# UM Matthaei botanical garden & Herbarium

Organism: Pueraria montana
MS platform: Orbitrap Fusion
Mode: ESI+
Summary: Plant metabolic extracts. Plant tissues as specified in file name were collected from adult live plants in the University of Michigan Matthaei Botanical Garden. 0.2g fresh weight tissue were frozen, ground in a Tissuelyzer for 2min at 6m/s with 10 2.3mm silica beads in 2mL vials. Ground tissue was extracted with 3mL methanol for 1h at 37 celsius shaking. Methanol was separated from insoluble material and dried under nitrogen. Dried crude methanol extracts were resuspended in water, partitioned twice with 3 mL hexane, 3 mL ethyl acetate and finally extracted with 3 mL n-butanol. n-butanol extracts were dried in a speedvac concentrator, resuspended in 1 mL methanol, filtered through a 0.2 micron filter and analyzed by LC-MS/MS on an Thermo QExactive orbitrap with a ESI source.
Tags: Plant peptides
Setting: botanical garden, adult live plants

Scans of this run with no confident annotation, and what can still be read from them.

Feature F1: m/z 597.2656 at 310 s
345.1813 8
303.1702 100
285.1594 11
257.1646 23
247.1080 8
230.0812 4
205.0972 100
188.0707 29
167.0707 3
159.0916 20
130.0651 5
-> Ranked ion formulas (unconfirmed): C28H41N2O12+ (score 0.41, explains 100%). Low-mass fragments fit 159.0916 C10H11N2+, 130.0651 C9H8N+.

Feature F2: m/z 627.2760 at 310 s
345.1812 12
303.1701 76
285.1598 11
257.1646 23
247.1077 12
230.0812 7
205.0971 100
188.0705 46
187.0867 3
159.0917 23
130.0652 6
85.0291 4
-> Ranked ion formulas (unconfirmed): C29H43N2O13+ (score 0.41, explains 100%). Losses from the precursor: C12H20O10 to 303.1701. Low-mass fragments fit 159.0917 C10H11N2+, 130.0652 C9H8N+.

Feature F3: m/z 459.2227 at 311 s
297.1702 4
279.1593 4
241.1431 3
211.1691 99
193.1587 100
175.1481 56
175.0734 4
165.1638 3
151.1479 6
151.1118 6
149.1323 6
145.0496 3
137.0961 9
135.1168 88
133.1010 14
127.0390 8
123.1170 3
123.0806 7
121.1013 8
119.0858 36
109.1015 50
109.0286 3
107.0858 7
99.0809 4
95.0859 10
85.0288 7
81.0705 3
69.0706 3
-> Tentatively CC1=CC(=O)CC(C)(C)C1CCC(C)OC1OC(COC(=O)CC(=O)O)C(O)C(O)C1O or a related isomer (C22H34O10, [M+H]+). Class: Fatty Acyls. Confidence 0.70.
Candidates for C22H34O10 [M+H]+, with the chance of each: CC1=CC(=O)CC(C)(C)C1CCC(C)OC1OC(COC(=O)CC(=O)O)C(O)C(O)C1O, p=70%; none of these, p=30%

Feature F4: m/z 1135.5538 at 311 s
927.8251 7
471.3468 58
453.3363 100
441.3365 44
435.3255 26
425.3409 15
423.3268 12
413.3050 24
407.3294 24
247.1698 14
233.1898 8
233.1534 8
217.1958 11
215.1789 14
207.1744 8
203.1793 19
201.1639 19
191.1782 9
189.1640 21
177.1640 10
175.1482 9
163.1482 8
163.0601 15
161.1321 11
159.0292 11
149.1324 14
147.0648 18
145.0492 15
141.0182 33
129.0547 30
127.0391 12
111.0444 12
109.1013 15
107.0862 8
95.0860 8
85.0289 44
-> Tentatively CC1OC(OC2C(O)C(CO)OC(OC3C(O)C(OC4C(O)CC5(C)C(CCC6(C)C5CC=C5C7CC(C)(C)CCC7(C(=O)OC7OC(CO)C(O)C(O)C7O)CCC56C)C4(C)CO)OC(C(=O)O)C3O)C2O)C(O)C(O)C1O or a related isomer (C54H86O25, [M+H]+). Confidence 0.52.

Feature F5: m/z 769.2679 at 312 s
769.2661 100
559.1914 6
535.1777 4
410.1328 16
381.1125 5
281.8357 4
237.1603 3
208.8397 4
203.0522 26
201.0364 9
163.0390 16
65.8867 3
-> C37H46NaO16+; most likely C37H46O16 as [M+Na]+. No structure assigned. Class: Lignan glycosides. Confidence 0.89.

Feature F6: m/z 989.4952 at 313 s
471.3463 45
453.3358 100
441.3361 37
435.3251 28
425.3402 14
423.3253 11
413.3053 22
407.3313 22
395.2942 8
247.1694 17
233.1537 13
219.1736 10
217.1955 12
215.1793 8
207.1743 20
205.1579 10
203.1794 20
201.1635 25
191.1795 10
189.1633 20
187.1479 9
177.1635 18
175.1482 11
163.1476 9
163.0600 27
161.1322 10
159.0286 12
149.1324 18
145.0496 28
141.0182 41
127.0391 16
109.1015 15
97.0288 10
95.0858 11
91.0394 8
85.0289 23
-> Tentatively CC1(C)CCC2(C(=O)OC3OC(CO)C(O)C(O)C3O)CCC3(C)C(=CCC4C5(C)CC(O)C(OC6OC(CO)C(O)C(OC7OC(C(=O)O)C(O)C(O)C7O)C6O)C(C)(CO)C5CCC43C)C2C1 or a related isomer (C48H76O21, [M+H]+). Class: Prenol lipids. Confidence 0.52.

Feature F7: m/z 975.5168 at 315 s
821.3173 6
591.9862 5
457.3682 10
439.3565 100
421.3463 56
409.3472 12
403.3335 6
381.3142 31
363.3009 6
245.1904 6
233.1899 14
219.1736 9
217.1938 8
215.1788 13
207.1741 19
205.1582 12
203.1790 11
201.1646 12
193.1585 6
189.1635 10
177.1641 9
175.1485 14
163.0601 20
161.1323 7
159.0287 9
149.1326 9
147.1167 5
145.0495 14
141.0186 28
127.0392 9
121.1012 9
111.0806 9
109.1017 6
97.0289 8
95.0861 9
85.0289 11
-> Fragments: 439.3565 C30H47O2+, 421.3463 C30H45O+, 381.3142 C27H41O+, 207.1741 C14H23O+, 163.0601 C6H11O5+, 141.0186 C6H5O4+. C48H79O20+; most likely C48H78O20 as [M+H]+. No structure assigned. Confidence 0.90.

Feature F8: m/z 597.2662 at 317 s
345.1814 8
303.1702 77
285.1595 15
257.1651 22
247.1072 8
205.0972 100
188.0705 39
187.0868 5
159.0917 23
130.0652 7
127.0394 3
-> Ion formula probably C32H38N4NaO6+. This ion alone may not settle the call. Confidence 0.65.
